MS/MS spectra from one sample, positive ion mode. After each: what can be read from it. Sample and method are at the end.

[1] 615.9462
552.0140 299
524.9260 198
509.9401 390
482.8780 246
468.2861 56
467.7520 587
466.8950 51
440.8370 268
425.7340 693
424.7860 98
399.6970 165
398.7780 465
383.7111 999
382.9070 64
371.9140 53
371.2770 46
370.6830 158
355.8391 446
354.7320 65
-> Likely inorganic or metal-containing ion. tR 41.9 min.

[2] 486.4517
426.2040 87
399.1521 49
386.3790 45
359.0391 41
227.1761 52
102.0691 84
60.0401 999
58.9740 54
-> Ion formula probably C29H60NO4+. Much of the strong signal is not assigned to this ion. tR 41.9 min.

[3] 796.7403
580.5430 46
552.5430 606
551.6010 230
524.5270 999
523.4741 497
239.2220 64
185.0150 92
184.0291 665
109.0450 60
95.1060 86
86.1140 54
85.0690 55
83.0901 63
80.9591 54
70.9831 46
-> Ion formula probably C49H98NO6+. tR 41.9 min.

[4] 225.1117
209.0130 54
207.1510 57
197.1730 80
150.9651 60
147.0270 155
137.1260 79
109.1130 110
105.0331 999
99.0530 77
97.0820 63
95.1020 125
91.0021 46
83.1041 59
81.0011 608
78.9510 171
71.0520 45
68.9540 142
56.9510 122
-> The ion is C12H17O4+. A better scan would help confirm this. tR 41.9 min.

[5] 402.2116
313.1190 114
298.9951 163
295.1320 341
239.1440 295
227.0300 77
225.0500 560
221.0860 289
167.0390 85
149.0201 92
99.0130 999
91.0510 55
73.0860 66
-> Likely siloxane background ion. A better scan would help confirm this. tR 41.9 min.

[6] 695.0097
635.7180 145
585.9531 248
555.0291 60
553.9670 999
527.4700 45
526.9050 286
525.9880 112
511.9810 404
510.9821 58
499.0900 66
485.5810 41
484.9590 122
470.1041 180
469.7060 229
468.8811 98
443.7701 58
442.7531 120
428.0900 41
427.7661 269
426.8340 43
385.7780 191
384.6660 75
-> Likely inorganic or metal-containing ion. tR 41.9 min.

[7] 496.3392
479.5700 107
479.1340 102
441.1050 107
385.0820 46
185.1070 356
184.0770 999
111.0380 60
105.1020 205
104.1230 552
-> Ion formula probably C24H51NO7P+. Much of the strong signal is not assigned to this ion. tR 41.9 min.

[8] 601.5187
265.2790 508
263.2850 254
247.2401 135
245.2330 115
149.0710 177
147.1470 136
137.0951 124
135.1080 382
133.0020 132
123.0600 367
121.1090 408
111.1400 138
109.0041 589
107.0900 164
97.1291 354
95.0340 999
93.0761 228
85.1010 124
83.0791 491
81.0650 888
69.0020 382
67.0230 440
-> The ion is C39H69O4+. A better scan would help confirm this. tR 41.9 min.

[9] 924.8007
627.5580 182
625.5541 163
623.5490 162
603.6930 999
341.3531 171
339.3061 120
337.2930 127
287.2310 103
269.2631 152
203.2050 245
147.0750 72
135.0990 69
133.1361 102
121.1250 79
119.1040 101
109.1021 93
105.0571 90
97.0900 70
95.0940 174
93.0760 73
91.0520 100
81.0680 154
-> Ion formula probably C59H106NO6+. tR 41.9 min.

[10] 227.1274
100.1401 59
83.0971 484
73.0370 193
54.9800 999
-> Ion formula probably C12H19O4+. A better scan would help confirm this. Much of the strong signal is not assigned to this ion. tR 41.9 min.

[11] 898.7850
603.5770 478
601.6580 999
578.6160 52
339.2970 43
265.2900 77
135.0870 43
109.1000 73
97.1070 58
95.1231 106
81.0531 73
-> Ion formula probably C57H104NO6+. tR 41.9 min.

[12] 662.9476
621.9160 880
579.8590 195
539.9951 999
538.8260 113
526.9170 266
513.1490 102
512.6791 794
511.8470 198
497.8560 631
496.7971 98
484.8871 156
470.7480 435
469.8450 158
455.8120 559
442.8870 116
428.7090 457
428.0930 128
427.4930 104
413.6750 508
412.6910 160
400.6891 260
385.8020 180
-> Likely inorganic or metal-containing ion. tR 41.9 min.

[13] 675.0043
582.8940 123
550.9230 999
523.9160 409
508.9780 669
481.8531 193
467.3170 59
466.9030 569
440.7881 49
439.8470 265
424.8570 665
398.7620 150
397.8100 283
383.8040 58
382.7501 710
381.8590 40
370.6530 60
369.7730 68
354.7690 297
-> Likely inorganic or metal-containing ion. tR 41.9 min.

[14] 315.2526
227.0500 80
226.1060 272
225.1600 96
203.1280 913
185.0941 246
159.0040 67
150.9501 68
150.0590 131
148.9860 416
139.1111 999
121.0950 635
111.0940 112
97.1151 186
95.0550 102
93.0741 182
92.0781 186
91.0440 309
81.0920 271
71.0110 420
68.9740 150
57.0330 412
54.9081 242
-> The ion is C18H35O4+. Much of the strong signal is not assigned to this ion. tR 41.9 min.

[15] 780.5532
721.5320 144
597.5770 315
575.5020 81 C37H67O4+
184.0480 999
146.9640 147
-> Ion formula probably C44H79NO8P+. A better scan would help confirm this. tR 41.9 min.

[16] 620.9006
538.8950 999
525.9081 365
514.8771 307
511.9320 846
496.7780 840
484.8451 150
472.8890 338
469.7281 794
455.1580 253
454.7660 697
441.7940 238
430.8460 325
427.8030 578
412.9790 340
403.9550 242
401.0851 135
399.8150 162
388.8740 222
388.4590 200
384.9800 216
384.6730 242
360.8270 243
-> Likely inorganic or metal-containing ion. tR 41.9 min.

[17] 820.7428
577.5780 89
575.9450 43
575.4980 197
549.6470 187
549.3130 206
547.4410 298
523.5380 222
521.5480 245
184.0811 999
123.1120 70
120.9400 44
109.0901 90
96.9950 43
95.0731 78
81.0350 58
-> Ion formula probably C51H98NO6+. A better scan would help confirm this. tR 41.9 min.

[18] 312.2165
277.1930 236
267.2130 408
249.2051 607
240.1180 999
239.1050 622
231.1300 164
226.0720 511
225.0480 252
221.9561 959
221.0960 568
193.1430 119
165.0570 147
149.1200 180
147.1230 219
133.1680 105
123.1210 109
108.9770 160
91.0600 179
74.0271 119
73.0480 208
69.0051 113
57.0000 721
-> Ion formula probably C17H30NO4+. A better scan would help confirm this. Much of the strong signal is not assigned to this ion. tR 41.9 min.

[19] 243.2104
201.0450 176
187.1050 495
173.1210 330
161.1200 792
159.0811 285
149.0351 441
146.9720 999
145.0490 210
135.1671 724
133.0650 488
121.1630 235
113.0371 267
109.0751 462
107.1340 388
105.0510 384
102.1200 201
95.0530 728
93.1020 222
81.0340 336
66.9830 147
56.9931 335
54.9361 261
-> No formula scored well. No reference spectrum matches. tR 41.9 min.

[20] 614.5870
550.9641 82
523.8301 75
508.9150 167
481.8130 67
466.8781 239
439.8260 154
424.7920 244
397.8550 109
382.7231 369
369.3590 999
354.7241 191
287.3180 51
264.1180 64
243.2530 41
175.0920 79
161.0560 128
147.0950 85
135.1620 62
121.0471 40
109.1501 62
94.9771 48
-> Ion formula probably C41H76NO2+. Much of the strong signal is not assigned to this ion. tR 41.9 min.

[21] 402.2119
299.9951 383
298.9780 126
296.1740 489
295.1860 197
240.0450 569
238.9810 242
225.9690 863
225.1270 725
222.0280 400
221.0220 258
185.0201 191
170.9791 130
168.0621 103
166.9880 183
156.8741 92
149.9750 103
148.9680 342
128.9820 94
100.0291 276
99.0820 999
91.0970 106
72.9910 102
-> Ion formula probably C19H32NO8+. Much of the strong signal is not assigned to this ion. tR 41.9 min.

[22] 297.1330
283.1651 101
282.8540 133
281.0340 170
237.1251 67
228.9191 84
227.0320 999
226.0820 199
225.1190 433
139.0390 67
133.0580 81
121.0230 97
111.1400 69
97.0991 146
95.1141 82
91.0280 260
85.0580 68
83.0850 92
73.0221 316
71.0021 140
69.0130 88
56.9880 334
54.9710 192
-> No formula scored well. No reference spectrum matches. tR 41.9 min.

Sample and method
Organism or sample type: Homo sapiens
MS platform: Orbitrap Eclipse
Preparation in this study: NIST SRM 1950 plasma lipid extract, capillary nanoLC, nanoelectrospray, Orbitrap Eclipse; data-dependent MS/MS acquired in Orbitrap or linear ion trap.
Method: MS/MS in quadrupole linear ion trap
Material: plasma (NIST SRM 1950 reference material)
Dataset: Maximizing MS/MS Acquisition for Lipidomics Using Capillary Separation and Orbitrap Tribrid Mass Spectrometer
Keywords: lipidomics, nanoLC, tribrid instrument
